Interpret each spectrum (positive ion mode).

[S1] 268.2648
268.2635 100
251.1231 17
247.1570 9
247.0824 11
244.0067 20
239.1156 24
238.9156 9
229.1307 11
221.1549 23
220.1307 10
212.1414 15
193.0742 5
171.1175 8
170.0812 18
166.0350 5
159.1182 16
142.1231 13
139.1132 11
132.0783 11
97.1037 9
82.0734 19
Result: Tentative composition C17H34NO+. This scan alone may not settle the call. Some main peaks are unassigned, so the spectrum may be mixed. Retention 8.9 min.

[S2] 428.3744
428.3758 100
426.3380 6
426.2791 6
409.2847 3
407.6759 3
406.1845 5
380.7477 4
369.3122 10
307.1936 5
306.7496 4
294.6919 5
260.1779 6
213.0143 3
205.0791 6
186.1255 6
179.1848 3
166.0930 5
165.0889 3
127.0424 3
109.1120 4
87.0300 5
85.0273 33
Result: Tentative composition C25H50NO4+. Retention 8.9 min.

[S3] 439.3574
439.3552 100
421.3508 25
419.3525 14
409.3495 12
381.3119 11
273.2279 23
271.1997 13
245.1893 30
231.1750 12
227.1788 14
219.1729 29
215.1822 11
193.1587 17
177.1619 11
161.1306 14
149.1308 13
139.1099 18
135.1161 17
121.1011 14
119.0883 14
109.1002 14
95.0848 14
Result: Composition C30H47O2+; not identified further. This scan alone may not settle the call. Retention 8.9 min.

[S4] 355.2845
344.1605 9
338.2688 8
337.2752 29 C21H37O3+ (loss of H2O)
335.0532 8
331.3101 9
323.2192 8
304.7273 9
289.9558 10
265.2446 8
264.2397 10
263.2372 100 C18H31O+ (loss of C3H8O3)
263.1942 8
245.2264 27 C18H29+
220.0072 7
207.1767 8
175.1451 8
165.9881 9
135.1150 10
132.0870 7
124.1210 10
111.0836 8
95.0826 17
Result: Probably MG 18:2, C21H38O4, as [M+H]+. Estimated probability 0.90. Retention 8.9 min.

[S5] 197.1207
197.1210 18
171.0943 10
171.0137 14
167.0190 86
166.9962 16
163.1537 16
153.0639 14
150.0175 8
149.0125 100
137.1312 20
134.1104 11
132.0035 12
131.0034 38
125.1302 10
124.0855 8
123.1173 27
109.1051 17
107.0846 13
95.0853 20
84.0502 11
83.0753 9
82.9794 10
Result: Formula: undetermined. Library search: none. Retention 8.9 min.

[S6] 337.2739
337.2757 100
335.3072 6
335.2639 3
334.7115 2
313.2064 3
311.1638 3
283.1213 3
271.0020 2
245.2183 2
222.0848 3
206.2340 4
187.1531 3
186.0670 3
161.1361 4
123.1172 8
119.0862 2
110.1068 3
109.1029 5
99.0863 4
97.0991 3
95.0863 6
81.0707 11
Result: Composition C21H37O3+; not identified further. Retention 9.0 min.

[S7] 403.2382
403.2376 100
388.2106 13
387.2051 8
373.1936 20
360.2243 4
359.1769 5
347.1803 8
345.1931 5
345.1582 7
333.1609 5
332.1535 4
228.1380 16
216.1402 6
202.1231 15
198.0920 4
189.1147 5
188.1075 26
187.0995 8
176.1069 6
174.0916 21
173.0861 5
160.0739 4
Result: Possibly a dimer of the ion at 202.1231. Tentative formulas, best first: C26H31N2O2+ (score 0.51, explains 75%). The first would be C26H30N2O2 as [M+H]+. Under C26H31N2O2+: assigned ions: 387.2051 C25H27N2O2+, 373.1936 C24H25N2O2+, 359.1769 C23H23N2O2+, 345.1582 C22H21N2O2+, 333.1609 C21H21N2O2+, 228.1380 C15H18NO+, 216.1402 C14H18NO+, 202.1231 C13H16NO+, 198.0920 C13H12NO+, 188.1075 C12H14NO+, 176.1069 C11H14NO+, 174.0916 C11H12NO+. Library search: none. Retention 9.0 min.

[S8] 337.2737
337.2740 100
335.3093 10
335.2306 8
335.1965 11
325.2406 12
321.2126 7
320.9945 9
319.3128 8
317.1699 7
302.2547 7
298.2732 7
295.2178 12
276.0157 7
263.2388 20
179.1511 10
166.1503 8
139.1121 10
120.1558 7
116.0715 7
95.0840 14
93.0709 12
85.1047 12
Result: Tentatively the lipid MG 18:2 (C21H38O4, [M+H-H2O]+). Retention 9.0 min.

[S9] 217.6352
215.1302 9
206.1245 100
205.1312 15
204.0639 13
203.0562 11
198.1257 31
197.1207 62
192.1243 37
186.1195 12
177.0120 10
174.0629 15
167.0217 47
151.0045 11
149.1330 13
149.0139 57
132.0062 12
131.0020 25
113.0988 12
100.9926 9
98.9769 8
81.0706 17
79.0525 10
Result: Formula: undetermined. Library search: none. Retention 9.0 min.

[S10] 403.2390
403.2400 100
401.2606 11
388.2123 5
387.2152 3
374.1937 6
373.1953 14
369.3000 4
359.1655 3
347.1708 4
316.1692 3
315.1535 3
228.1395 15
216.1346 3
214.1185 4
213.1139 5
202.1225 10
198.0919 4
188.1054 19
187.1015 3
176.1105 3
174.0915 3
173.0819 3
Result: Tentative composition C26H31N2O2+. Retention 9.0 min.

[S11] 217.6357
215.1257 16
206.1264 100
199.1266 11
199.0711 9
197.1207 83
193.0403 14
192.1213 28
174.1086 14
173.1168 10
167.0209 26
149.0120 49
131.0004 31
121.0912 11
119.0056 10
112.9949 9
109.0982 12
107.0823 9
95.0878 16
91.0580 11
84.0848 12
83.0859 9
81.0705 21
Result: Formula: undetermined. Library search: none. Retention 9.0 min.

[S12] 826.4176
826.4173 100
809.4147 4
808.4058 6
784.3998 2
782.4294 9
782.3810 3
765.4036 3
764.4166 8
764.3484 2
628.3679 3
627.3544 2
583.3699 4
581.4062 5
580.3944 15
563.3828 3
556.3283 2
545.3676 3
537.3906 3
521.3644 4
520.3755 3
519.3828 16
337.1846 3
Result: Precursor loses H2O to 808.4058, CO2 to 782.4294. Formula: undetermined. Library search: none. Retention 9.1 min.

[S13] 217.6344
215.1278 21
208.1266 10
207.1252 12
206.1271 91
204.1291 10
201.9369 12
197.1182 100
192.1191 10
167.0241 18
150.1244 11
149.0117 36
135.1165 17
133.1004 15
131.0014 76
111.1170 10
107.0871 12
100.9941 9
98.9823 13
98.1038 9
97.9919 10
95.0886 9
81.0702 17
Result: Formula: undetermined. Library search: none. Retention 9.1 min.

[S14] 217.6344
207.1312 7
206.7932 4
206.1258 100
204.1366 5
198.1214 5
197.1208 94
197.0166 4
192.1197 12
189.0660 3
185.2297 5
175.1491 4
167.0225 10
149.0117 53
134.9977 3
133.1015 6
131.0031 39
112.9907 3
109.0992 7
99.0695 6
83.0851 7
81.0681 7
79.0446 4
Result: Formula: undetermined. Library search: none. Retention 9.1 min.

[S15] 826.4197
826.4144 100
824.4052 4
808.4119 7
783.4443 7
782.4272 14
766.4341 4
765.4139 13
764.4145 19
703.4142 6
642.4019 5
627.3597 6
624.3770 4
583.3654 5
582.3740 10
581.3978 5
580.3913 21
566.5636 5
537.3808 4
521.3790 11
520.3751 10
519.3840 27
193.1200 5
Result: Precursor loses H2O to 808.4119, CO2 to 782.4272. Formula: undetermined. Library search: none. Retention 9.1 min.

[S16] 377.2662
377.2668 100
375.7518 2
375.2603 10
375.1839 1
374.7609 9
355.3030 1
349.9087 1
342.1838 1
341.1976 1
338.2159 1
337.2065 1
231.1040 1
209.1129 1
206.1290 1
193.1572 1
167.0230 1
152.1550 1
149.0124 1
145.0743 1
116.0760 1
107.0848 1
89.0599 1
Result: Tentative composition C21H38NaO4+. Retention 9.1 min.

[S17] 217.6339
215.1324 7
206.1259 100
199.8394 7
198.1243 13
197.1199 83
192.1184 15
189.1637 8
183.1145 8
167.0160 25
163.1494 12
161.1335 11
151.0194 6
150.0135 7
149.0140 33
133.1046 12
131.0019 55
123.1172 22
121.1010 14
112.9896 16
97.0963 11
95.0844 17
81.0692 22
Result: Formula: undetermined. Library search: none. Retention 9.1 min.

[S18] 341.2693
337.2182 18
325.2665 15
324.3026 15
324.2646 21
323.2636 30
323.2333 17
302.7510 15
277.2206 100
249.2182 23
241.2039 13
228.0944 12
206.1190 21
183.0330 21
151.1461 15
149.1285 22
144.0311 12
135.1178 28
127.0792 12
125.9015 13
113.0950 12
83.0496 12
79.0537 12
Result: Tentative composition C20H37O4+. Some main peaks are unassigned, so the spectrum may be mixed. Retention 9.1 min.

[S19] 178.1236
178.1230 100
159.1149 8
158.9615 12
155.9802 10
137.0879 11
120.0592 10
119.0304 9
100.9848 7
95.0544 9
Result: Tentative composition C11H16NO+. This scan alone may not settle the call. Retention 9.1 min.

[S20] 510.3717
510.3674 7 precursor
508.3800 4
374.2568 3
370.3601 14
369.3517 53 C27H45+
337.2213 4
307.2090 3
296.2963 3
243.2115 4
230.1980 6
215.1763 6
189.1665 4
184.0738 3
179.1780 4
175.1484 5 C13H19+
161.1342 14
149.1336 4 C11H17+
147.1202 5
142.0268 100 C2H9NO4P+
135.1154 7
93.0687 3
83.0871 4
Result: [M+H]+ of C29H52NO4P; probably CC(C)CCCC(C)C1CCC2C3CC=C4CC(OP(=O)(O)OCCN)CCC4(C)C3CCC12C or a near isomer. Class: Steroids and steroid derivatives. Estimated probability 0.74. Retention 9.2 min.
Candidates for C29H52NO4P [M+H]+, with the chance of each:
CC(C)CCCC(C)C1CCC2C3CC=C4CC(OP(=O)(O)OCCN)CCC4(C)C3CCC12C 34%
other 66%

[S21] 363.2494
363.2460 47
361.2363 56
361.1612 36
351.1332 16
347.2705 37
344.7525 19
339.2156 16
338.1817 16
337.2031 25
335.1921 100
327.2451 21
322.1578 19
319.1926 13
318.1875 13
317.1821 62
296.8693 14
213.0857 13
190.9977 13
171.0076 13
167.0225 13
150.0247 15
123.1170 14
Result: Tentative composition C20H36NaO4+. This scan alone may not settle the call. Some main peaks are unassigned, so the spectrum may be mixed. Retention 9.2 min.

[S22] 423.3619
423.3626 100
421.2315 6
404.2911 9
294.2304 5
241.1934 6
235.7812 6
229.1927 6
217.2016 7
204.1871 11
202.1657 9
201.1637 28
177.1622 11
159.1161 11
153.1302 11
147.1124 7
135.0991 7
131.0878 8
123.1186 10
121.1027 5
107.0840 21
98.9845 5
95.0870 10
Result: Composition C30H47O+; not identified further. This scan alone may not settle the call. Retention 9.2 min.

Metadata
Species: Mus musculus
Mass spectrometer: maXis
Preparation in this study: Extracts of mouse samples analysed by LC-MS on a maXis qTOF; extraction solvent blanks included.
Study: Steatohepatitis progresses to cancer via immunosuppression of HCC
